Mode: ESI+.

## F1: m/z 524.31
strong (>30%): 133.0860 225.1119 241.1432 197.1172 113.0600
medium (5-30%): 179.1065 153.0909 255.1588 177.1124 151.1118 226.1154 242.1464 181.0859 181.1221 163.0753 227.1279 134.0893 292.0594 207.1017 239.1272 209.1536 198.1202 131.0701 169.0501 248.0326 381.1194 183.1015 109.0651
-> By mass alone: 113.0600 C6H9O2+, 109.0651 C7H9O+. tR 383 s.

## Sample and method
Source: Theonella swinhoei
Instrument: Q Exactive
Preparation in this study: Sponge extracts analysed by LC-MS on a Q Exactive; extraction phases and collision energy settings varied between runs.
Data set: Theonella swinhoei (white chemotype)
